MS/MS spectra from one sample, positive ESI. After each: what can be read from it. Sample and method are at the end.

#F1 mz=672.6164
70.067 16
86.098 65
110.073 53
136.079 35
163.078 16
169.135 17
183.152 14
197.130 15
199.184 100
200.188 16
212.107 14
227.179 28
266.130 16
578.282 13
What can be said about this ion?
Low-mass fragments fit 86.098 C5H12N+, 70.067 C4H8N+. Possible markers: 86.098 (leucine or isoleucine immonium), 70.067 (proline immonium). Formula: undetermined. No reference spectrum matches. It comes off at 229 s.

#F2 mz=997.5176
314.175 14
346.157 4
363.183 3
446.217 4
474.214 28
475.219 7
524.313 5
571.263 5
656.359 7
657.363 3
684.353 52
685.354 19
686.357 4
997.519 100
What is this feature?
C46H69N12O13+; most likely C46H68N12O13 as [M+H]+. No structure assigned. It comes off at 177 s.
Possible structures for C46H68N12O13 [M+H]+ (probability): CC(C)CC(NC(=O)C1CCCN1C(=O)C(CCC(N)=O)NC(=O)C(Cc1cnc[nH]1)NC(=O)C1CCCN1C(=O)C1CCC(=O)N1)C(=O)N1CCCC1C(=O)N1CCCC1C(=O)NC(C(=O)O)C(C)O (in silico), p=0.08; CCC(C)C(NC(=O)C1CCCN1C(=O)C(CCC(N)=O)NC(=O)C(Cc1cnc[nH]1)NC(=O)C1CCCN1C(=O)C1CCC(=O)N1)C(=O)N1CCCC1C(=O)N1CCCC1C(=O)NC(C(=O)O)C(C)O (in silico), p=0.03; not listed, p=0.89

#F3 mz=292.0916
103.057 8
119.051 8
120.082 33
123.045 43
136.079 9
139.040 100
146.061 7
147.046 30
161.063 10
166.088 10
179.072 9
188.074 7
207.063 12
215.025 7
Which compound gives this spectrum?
Low-mass fragments fit 120.082 C8H10N+. Possible markers: 120.082 (phenylalanine immonium). Formula: undetermined. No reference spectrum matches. It comes off at 90 s.

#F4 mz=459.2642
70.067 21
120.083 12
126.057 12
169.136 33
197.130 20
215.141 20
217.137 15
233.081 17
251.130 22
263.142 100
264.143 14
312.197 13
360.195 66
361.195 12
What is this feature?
Tentative composition C24H35N4O5+. The call may need more than this one scan. It comes off at 194 s.
Possible structures for C24H34N4O5 [M+H]+ (probability): CC(C)C(N)C(=O)N1CCCC1C(=O)N1CCCC1C(=O)NC(Cc1ccccc1)C(=O)O (in silico), p=0.10; not listed, p=0.90

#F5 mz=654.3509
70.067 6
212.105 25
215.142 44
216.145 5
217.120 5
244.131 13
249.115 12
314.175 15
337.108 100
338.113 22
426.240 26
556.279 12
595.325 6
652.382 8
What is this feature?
Tentative composition C34H48N5O8+. The call may need more than this one scan. It comes off at 186 s.
Possible structures for C34H47N5O8 [M+H]+ (probability): CC(C)CC(NC(=O)C1CCCN1C(=O)C(NC(=O)C(Cc1ccc(O)cc1)NC(=O)C(N)Cc1ccc(O)cc1)C(C)C)C(=O)O, p=0.20; CCC(C)C(NC(=O)C1CCCN1C(=O)C(NC(=O)C(Cc1ccc(O)cc1)NC(=O)C(N)Cc1ccc(O)cc1)C(C)C)C(=O)O (in silico), p=0.05; not listed, p=0.75

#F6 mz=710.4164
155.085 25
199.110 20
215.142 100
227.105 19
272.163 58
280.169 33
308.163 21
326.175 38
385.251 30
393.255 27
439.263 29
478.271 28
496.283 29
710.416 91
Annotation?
[M+H]+ of C33H55N7O10; a weak lead is CC(C)CC(NC(=O)C(NC(=O)C1CCCN1C(=O)C(N)CCC(=O)O)C(C)C)C(=O)NCC(=O)N1CCCC1C(=O)NC(C(=O)O)C(C)C or something close to it. Likely class: Polypeptides. It comes off at 203 s.
Possible structures for C33H55N7O10 [M+H]+ (probability): CC(C)CC(NC(=O)C(NC(=O)C1CCCN1C(=O)C(N)CCC(=O)O)C(C)C)C(=O)NCC(=O)N1CCCC1C(=O)NC(C(=O)O)C(C)C, p=0.66; not listed, p=0.34

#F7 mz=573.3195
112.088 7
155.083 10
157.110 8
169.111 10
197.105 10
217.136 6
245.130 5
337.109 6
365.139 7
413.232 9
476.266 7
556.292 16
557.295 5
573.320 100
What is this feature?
Losses from the precursor: NH3 to 556.292. [M+H]+ of C27H40N8O6; a weak lead is NC(N)=NCCCC(N)C(=O)NCC(=O)N1CCCC1C(=O)NC(Cc1ccccc1)C(=O)N1CCCC1C(=O)O or something close to it. Likely class: Polypeptides. It comes off at 168 s.
Possible structures for C27H40N8O6 [M+H]+ (probability): NC(N)=NCCCC(N)C(=O)NCC(=O)N1CCCC1C(=O)NC(Cc1ccccc1)C(=O)N1CCCC1C(=O)O, p=0.13; not listed, p=0.87

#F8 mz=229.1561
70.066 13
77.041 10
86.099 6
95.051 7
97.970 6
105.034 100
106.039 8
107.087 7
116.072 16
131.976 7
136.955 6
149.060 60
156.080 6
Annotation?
Tentative composition C11H21N2O3+. Likely class: Carboxylic acids and derivatives. It comes off at 91 s.

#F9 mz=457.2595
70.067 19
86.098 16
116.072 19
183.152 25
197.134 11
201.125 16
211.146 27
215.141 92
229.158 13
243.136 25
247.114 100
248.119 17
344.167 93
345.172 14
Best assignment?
Low-mass fragments fit 116.072 C5H10NO2+, 86.098 C5H12N+, 70.067 C4H8N+. Possible markers: 86.098 (leucine or isoleucine immonium), 70.067 (proline immonium). Formula: undetermined. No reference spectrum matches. It comes off at 176 s.

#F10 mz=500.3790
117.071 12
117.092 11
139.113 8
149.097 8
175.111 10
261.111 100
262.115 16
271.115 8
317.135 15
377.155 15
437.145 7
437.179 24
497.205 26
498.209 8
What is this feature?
Tentative composition C24H54NO9+. The call may need more than this one scan. It comes off at 298 s.

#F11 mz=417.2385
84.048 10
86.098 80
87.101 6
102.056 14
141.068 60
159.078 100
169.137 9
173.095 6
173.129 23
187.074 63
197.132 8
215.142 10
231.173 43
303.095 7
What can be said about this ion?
C18H33N4O7+; most likely C18H32N4O7 as [M+H]+. No structure assigned. It comes off at 150 s.

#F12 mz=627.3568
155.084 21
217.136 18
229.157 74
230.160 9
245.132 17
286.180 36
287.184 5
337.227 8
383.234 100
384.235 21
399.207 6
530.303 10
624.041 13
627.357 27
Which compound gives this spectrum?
Likely Isoleucine, L-prolyl-phenylalanyl-prolylglycyl-prolyl-, CCC(C)C(NC(=O)C1CCCN1C(=O)CNC(=O)C1CCCN1C(=O)C(Cc1ccccc1)NC(=O)C1CCCN1)C(=O)O or a close isomer (C32H46N6O7, [M+H]+). Likely class: Polypeptides. It comes off at 215 s.
Possible structures for C32H46N6O7 [M+H]+ (probability): Isoleucine, L-prolyl-phenylalanyl-prolylglycyl-prolyl-, CCC(C)C(NC(=O)C1CCCN1C(=O)CNC(=O)C1CCCN1C(=O)C(Cc1ccccc1)NC(=O)C1CCCN1)C(=O)O, p=0.70; CC(C)CC(NC(=O)C1CCCN1C(=O)CNC(=O)C1CCCN1C(=O)C(Cc1ccccc1)NC(=O)C1CCCN1)C(=O)O (in silico), p=0.03; not listed, p=0.27

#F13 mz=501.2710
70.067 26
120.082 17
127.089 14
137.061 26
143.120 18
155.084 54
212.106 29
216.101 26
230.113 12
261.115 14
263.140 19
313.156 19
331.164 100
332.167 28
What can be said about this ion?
C21H37N6O8+; most likely C21H36N6O8 as [M+H]+. No structure assigned. Likely class: Polypeptides. It comes off at 132 s.

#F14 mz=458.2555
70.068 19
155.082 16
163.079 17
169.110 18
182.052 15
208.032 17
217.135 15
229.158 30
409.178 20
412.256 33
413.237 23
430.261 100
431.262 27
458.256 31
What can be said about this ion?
Losses from the precursor: CO to 430.261, CH3NO to 413.237. Tentative composition C22H32N7O4+. It comes off at 168 s.
Possible structures for C22H31N7O4 [M+H]+ (probability): N=C(N)NCCCC1NC(=O)CNC(=O)C2CCCN2C(=O)C(Cc2ccccc2)NC1=O (in silico), p=0.08; N=C(N)NCCCC1NC(=O)C2CCCN2C(=O)C(Cc2ccccc2)NC(=O)CNC1=O (in silico), p=0.04; not listed, p=0.88

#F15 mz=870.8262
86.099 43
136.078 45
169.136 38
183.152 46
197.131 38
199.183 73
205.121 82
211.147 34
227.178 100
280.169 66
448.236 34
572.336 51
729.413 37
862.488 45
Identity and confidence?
Low-mass fragments fit 169.136 C9H17N2O+, 86.099 C5H12N+. Possible markers: 86.099 (leucine or isoleucine immonium). Formula: undetermined. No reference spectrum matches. It comes off at 258 s.

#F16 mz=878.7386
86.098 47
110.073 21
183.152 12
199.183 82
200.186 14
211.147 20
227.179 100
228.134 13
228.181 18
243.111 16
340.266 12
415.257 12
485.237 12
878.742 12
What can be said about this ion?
Low-mass fragments fit 86.098 C5H12N+. Possible markers: 86.098 (leucine or isoleucine immonium). Formula: undetermined. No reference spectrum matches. It comes off at 259 s.

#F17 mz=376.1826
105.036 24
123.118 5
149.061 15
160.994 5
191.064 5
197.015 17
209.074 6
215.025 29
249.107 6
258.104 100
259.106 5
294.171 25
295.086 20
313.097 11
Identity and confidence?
Low-mass fragments fit 123.118 C9H15+. Ranked ion formulas (unconfirmed): C17H30NO6S+, score 0.16. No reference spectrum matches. It comes off at 270 s.

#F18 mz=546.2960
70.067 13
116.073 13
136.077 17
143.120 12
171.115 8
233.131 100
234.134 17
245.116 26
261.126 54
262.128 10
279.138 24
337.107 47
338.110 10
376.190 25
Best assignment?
[M+H]+ of C27H39N5O7; a weak lead is CC(N)C(=O)NC(C(=O)N1CCCC1C(=O)NC(Cc1ccc(O)cc1)C(=O)N1CCCC1C(=O)O)C(C)C or something close to it. Likely class: Polypeptides. It comes off at 177 s.
Possible structures for C27H39N5O7 [M+H]+ (probability): CC(N)C(=O)NC(C(=O)N1CCCC1C(=O)NC(Cc1ccc(O)cc1)C(=O)N1CCCC1C(=O)O)C(C)C, p=0.60; not listed, p=0.40

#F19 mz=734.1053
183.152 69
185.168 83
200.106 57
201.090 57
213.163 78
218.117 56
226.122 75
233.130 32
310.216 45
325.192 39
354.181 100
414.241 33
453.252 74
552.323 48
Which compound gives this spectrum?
Formula: undetermined. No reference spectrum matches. It comes off at 227 s.

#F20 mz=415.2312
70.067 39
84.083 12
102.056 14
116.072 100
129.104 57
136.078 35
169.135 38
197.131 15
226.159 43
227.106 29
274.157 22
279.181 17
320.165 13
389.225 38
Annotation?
Low-mass fragments fit 129.104 C6H13N2O+, 116.072 C5H10NO2+, 102.056 C4H8NO2+, 84.083 C5H10N+, 70.067 C4H8N+. Possible markers: 70.067 (proline immonium). Formula: undetermined. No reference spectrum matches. It comes off at 170 s.

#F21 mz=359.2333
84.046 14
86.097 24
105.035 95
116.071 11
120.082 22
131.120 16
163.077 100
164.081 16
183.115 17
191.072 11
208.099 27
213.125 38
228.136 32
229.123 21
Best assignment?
Low-mass fragments fit 131.120 C6H15N2O+, 120.082 C8H10N+, 116.071 C5H10NO2+, 86.097 C5H12N+, 84.046 C4H6NO+. Possible markers: 120.082 (phenylalanine immonium), 86.097 (leucine or isoleucine immonium). Ranked ion formulas (unconfirmed): C21H31N2O3+, score 0.35. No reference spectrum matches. It comes off at 154 s.

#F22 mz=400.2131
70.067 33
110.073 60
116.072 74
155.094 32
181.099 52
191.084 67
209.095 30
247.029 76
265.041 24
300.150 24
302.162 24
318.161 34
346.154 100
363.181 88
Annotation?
Low-mass fragments fit 116.072 C5H10NO2+, 70.067 C4H8N+. Possible markers: 70.067 (proline immonium). Formula: undetermined. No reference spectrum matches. It comes off at 179 s.

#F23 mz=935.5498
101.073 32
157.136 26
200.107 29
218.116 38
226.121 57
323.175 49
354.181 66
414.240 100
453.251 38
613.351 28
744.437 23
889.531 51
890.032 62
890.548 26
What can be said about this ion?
Low-mass fragments fit 157.136 C8H17N2O+, 101.073 C4H9N2O+. Formula: undetermined. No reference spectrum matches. It comes off at 252 s.

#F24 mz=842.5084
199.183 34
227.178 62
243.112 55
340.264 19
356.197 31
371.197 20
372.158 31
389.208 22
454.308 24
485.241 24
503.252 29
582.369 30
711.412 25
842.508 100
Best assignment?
Formula: undetermined. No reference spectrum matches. It comes off at 224 s.

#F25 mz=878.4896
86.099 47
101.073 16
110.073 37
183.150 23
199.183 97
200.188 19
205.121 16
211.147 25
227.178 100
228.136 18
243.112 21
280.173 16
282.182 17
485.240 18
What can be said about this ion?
Low-mass fragments fit 101.073 C4H9N2O+, 86.099 C5H12N+. Possible markers: 86.099 (leucine or isoleucine immonium). Formula: undetermined. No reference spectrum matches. It comes off at 260 s.

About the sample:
Organism: Homo sapiens
Acquired on: maXis
Preparation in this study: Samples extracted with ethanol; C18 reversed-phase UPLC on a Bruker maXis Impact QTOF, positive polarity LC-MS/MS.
Material: oral cavity swab
Clinical group: healthy late preterm infant
Method: C18 RP-UPLC maXis Impact positive mode
